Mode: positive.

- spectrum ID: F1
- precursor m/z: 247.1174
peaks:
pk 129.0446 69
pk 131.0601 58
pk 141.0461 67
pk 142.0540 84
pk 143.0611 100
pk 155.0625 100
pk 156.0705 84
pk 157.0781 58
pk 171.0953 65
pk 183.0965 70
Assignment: Low-mass fragments fit 129.0446 C8H5N2+. Formula: undetermined. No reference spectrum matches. It comes off at 2.3 min.

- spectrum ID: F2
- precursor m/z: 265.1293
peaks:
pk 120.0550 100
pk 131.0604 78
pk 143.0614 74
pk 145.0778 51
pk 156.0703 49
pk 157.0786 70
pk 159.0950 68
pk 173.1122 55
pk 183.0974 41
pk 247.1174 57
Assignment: Ion formula probably C12H17N4O3+. This scan alone may not settle the call. Some main peaks are unassigned, so the spectrum may be mixed. It comes off at 2.3 min.

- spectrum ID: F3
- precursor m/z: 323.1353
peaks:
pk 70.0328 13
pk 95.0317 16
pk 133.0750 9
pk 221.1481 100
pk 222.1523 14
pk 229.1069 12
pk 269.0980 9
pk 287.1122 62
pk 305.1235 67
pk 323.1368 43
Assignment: Losses from the precursor: H2O to 305.1235, 2 H2O to 287.1122. Formula: undetermined. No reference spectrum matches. It comes off at 2.3 min.

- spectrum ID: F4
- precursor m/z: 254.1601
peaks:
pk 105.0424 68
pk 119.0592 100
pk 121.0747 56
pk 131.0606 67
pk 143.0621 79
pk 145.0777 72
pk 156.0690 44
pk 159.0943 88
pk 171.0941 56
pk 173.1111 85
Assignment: Formula: undetermined. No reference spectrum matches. It comes off at 2.3 min.

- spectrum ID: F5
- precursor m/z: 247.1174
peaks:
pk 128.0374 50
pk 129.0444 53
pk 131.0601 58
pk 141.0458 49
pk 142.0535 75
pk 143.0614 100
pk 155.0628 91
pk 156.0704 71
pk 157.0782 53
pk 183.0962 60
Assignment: Low-mass fragments fit 129.0444 C8H5N2+. Formula: undetermined. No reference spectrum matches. It comes off at 2.3 min.

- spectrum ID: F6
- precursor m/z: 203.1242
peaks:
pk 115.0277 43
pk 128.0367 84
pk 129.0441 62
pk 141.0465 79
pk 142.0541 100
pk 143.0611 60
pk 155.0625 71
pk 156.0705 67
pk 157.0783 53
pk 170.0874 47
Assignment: Formula: undetermined. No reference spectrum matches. It comes off at 2.3 min.

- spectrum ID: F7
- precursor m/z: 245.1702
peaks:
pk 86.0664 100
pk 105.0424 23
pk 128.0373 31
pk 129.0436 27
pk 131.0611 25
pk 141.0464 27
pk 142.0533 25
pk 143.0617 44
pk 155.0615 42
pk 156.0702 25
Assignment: Formula: undetermined. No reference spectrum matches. It comes off at 2.3 min.

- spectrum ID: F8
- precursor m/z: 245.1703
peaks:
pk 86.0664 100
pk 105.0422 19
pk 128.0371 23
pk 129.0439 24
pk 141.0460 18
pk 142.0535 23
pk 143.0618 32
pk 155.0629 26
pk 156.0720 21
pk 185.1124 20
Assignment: Formula: undetermined. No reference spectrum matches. It comes off at 2.4 min.

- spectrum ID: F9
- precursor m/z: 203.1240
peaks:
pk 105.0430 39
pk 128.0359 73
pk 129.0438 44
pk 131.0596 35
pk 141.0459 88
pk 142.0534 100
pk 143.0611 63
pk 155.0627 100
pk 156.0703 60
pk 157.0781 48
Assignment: Formula: undetermined. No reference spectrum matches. It comes off at 2.4 min.

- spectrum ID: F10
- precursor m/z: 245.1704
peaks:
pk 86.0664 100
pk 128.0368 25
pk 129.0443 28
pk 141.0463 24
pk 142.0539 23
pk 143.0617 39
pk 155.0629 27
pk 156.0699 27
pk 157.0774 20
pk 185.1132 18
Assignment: Formula: undetermined. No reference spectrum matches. It comes off at 2.4 min.

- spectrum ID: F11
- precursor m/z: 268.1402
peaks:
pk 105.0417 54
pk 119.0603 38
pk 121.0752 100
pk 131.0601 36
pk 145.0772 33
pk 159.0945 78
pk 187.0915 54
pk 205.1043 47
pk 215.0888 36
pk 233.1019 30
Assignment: Losses from the precursor: H2O + NH3 to 233.1019. Low-mass fragments fit 121.0752 C7H9N2+, 119.0603 C7H7N2+. Formula: undetermined. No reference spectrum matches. It comes off at 2.4 min.

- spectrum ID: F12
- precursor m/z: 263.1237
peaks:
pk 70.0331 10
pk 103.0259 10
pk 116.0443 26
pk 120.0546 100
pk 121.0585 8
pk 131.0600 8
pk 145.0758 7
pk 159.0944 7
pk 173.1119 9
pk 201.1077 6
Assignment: Formula: undetermined. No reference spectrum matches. It comes off at 2.4 min.

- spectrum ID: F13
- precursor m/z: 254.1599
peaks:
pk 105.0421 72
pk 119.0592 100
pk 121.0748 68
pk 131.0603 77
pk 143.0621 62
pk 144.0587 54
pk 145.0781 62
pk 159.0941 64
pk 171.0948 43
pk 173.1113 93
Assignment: Formula: undetermined. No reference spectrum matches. It comes off at 2.4 min.

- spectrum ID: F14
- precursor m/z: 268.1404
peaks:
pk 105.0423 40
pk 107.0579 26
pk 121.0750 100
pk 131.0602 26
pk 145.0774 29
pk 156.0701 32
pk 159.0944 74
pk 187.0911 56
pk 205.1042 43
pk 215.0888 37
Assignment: Formula: undetermined. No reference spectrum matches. It comes off at 2.4 min.

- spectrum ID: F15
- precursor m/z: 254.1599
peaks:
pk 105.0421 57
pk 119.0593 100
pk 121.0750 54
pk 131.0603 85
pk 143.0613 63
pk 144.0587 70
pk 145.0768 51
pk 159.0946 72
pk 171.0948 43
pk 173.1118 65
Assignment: Formula: undetermined. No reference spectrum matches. It comes off at 2.5 min.

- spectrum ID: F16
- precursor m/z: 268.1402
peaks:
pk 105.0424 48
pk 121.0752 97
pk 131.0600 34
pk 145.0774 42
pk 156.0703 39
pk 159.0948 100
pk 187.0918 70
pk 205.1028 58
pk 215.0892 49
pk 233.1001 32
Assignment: Low-mass fragments fit 121.0752 C7H9N2+. Formula: undetermined. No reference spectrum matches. It comes off at 2.5 min.

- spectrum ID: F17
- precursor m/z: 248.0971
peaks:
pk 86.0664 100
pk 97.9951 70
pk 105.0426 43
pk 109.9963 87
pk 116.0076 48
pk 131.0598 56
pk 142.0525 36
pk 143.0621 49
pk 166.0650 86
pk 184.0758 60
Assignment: Formula: undetermined. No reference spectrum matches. It comes off at 2.5 min.

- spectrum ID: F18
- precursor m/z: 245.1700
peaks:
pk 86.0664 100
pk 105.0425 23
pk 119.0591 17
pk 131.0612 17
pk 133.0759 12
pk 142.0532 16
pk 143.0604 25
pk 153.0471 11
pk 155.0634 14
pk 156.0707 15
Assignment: Formula: undetermined. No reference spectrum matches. It comes off at 2.5 min.

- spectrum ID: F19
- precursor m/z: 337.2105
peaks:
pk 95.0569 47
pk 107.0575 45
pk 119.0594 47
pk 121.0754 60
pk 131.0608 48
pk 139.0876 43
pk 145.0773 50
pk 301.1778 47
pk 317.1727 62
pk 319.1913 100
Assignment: Low-mass fragments fit 121.0754 C7H9N2+. Formula: undetermined. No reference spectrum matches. It comes off at 2.5 min.

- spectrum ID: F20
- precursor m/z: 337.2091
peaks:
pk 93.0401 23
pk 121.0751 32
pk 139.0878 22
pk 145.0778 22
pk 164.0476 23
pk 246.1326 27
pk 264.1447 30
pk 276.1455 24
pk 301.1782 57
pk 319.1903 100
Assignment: Formula: undetermined. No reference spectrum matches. It comes off at 2.6 min.

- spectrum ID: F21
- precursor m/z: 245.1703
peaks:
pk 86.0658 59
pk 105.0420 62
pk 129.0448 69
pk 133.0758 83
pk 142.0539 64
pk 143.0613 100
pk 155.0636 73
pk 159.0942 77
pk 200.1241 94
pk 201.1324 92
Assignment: Formula: undetermined. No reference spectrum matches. It comes off at 2.6 min.

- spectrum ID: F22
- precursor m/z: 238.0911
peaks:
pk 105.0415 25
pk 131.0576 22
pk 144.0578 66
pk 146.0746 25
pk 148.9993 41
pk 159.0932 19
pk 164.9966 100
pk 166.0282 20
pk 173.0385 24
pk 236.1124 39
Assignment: Formula: undetermined. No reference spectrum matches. It comes off at 2.6 min.

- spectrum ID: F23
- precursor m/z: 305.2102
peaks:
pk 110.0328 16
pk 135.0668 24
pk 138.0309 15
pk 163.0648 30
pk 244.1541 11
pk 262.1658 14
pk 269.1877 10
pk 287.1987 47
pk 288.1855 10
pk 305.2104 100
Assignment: Losses from the precursor: H2O to 287.1987, 2 H2O to 269.1877. Formula: undetermined. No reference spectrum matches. It comes off at 2.6 min.

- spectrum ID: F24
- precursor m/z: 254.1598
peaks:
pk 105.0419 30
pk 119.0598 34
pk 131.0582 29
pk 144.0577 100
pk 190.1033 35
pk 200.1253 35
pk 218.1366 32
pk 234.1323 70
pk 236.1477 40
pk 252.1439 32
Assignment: Losses from the precursor: H2O to 236.1477. Low-mass fragments fit 119.0598 C7H7N2+. Formula: undetermined. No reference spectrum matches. It comes off at 2.6 min.

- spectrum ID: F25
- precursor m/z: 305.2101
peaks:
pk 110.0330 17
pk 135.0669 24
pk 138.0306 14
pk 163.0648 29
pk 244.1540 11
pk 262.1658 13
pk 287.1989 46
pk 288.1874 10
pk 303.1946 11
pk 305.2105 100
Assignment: Losses from the precursor: H2O to 287.1989. Formula: undetermined. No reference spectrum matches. It comes off at 2.6 min.

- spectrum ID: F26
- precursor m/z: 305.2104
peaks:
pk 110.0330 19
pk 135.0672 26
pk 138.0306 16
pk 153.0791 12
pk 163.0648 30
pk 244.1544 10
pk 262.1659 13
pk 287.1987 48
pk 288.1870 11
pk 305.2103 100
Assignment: Losses from the precursor: H2O to 287.1987. Formula: undetermined. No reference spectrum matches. It comes off at 2.6 min.

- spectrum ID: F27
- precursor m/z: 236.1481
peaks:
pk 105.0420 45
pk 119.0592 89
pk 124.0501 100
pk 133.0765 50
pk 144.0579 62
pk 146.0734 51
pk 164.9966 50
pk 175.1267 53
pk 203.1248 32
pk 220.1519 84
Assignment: Formula: undetermined. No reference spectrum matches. It comes off at 2.7 min.

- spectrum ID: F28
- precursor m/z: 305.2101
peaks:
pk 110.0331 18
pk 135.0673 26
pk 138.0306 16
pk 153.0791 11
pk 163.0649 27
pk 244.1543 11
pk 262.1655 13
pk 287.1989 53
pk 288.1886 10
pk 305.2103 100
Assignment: Losses from the precursor: H2O to 287.1989. Formula: undetermined. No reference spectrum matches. It comes off at 2.7 min.

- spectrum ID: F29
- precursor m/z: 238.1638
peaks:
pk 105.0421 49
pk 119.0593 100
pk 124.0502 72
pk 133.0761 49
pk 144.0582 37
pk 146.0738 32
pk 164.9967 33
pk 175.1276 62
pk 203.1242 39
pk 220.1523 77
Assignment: Losses from the precursor: H2O to 220.1523. Formula: undetermined. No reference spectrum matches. It comes off at 2.7 min.

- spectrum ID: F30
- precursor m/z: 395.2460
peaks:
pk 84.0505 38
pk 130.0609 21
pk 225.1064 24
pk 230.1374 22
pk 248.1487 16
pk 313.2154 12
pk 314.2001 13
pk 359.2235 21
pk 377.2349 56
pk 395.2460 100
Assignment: Losses from the precursor: H2O to 377.2349, 2 H2O to 359.2235. Formula: undetermined. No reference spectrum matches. It comes off at 2.7 min.

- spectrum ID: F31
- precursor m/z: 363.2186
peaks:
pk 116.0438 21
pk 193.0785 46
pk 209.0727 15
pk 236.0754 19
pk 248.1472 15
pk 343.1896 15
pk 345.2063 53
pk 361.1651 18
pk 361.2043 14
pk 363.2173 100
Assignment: Losses from the precursor: H2O to 345.2063. Formula: undetermined. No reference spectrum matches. It comes off at 2.7 min.

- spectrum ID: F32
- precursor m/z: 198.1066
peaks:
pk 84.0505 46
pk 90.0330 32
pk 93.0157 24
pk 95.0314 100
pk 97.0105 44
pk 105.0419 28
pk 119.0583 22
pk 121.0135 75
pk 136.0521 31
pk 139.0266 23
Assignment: Formula: undetermined. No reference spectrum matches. It comes off at 2.7 min.

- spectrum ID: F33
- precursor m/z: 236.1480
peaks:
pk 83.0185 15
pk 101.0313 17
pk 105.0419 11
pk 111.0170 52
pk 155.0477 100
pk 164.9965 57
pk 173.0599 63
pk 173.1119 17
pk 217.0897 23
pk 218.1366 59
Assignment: Losses from the precursor: H2O to 218.1366. Formula: undetermined. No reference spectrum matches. It comes off at 2.8 min.

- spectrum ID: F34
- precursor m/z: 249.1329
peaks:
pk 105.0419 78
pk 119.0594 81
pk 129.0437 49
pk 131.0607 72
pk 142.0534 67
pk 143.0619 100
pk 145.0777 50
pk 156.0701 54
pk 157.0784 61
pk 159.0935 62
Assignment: Formula: undetermined. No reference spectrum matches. It comes off at 2.8 min.

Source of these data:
Species named by the depositors: Several mushrooms species
Instrument: impact HD
Material: mushroom fruiting body tissue
Setting: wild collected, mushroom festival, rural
Extract: methanol
Study: Mount Pisgah Mushrooms 2019 Samples
MassIVE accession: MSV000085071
